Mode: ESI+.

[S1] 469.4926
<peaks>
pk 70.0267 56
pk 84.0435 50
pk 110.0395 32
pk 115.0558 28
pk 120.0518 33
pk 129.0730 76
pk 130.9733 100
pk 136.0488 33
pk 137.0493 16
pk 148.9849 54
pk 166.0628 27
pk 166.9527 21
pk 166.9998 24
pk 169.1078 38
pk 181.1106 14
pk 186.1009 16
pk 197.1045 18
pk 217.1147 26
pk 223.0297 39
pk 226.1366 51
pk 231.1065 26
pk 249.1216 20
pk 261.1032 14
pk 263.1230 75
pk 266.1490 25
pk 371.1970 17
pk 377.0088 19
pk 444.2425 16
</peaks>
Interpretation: By mass alone: 169.1078 C7H13N4O+. RT 216 s.

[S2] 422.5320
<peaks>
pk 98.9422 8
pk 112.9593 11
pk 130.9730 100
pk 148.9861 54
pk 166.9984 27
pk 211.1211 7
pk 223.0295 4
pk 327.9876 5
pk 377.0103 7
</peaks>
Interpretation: Reads as inorganic or metal-containing ion. RT 229 s.

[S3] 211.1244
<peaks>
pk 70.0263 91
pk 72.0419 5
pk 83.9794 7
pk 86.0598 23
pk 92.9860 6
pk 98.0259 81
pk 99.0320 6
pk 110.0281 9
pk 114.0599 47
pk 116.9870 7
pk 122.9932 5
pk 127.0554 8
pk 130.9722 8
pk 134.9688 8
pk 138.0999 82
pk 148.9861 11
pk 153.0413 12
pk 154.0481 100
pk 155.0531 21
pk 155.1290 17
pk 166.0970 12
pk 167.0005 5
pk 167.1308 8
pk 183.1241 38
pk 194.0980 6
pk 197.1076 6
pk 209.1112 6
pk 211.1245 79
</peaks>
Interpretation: Unassigned. RT 259 s.

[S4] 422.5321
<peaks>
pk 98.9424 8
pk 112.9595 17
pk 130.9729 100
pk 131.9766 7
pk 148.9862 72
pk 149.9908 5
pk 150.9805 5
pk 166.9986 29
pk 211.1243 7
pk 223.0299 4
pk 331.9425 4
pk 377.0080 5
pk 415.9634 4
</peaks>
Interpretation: Reads as inorganic or metal-containing ion. RT 269 s.

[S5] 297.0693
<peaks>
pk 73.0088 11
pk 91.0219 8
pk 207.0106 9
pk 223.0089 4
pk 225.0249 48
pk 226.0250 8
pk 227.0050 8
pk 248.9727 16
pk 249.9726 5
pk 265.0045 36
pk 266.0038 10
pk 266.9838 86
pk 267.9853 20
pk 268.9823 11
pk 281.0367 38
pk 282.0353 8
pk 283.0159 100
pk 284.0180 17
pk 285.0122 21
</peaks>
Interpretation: Reads as metal adduct ion. This scan alone may not settle the call. RT 287 s.

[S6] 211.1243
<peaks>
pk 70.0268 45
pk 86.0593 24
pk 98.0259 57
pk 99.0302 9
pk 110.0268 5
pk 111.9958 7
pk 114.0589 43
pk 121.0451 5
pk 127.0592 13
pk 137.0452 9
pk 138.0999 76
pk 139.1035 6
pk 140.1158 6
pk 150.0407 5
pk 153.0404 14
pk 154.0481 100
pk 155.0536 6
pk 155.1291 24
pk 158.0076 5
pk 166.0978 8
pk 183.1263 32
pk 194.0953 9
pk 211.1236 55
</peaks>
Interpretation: No confident match or formula. RT 301 s.

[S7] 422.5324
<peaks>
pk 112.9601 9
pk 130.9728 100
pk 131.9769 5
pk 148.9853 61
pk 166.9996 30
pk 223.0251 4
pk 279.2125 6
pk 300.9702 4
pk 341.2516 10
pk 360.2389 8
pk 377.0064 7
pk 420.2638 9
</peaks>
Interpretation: Reads as inorganic or metal-containing ion. RT 305 s.

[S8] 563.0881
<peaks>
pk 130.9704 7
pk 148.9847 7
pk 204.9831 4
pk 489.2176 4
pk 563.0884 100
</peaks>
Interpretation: Reads as inorganic or metal-containing ion. RT 310 s.

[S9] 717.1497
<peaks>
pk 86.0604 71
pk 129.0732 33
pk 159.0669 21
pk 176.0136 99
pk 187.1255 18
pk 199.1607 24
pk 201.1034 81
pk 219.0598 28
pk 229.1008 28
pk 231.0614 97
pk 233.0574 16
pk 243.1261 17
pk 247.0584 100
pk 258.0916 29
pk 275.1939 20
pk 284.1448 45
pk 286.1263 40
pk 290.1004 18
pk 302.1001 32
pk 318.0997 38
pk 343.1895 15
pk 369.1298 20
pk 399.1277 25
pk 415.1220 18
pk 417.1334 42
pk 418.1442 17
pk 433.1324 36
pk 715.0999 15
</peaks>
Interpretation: By mass alone: 159.0669 C8H7N4+, 86.0604 C4H8NO+. RT 313 s.

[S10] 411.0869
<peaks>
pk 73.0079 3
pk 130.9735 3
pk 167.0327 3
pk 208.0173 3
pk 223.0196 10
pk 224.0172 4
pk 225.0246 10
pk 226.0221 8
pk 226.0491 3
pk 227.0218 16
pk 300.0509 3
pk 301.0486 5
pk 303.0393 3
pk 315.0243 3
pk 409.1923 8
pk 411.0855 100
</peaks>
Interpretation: Reads as inorganic or metal-containing ion. This scan alone may not settle the call. RT 319 s.

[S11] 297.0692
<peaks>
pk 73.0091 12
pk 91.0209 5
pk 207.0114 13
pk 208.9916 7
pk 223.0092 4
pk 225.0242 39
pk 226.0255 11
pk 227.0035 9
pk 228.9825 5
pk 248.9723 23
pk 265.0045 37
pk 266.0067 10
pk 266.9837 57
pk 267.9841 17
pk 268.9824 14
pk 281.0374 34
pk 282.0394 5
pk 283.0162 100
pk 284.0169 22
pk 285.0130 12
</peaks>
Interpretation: Reads as metal adduct ion. This scan alone may not settle the call. RT 319 s.

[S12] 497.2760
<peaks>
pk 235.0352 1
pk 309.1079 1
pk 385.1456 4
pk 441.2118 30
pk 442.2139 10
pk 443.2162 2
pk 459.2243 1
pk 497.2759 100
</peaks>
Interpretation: Tentative composition C26H34N8NaO+. This scan alone may not settle the call. RT 340 s.
Peak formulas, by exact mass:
441.2118 C22H26N8NaO+
497.2759 precursor

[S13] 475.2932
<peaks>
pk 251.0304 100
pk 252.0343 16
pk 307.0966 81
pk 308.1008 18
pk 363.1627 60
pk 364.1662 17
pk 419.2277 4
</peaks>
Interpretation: Tentative composition C26H35N8O+. Another ion of the same compound would help confirm this. Much of the strong signal is not assigned to this ion. RT 340 s.

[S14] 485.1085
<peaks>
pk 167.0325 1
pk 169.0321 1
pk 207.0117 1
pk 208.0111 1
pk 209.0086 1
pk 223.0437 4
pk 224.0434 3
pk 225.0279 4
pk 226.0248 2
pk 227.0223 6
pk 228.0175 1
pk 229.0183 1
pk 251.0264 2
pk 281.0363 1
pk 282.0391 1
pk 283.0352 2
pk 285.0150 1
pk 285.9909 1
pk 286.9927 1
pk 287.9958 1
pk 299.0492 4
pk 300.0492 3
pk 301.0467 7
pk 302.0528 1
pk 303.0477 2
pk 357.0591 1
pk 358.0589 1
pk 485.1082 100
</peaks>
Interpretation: Reads as siloxane background ion. This scan alone may not settle the call. RT 347 s.

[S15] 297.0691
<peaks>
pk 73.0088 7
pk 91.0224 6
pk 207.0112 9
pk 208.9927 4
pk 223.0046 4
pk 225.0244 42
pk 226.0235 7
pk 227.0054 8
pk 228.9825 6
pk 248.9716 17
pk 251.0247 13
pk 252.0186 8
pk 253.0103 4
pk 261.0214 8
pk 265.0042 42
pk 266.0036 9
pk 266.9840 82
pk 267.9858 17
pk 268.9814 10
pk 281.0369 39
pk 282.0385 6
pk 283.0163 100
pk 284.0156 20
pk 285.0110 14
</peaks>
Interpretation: Reads as metal adduct ion. This scan alone may not settle the call. RT 347 s.

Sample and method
MS platform: impact HD
Sample metadata: run type: pooled QC
Project: Human Skin Microbiome Isolates
Tags: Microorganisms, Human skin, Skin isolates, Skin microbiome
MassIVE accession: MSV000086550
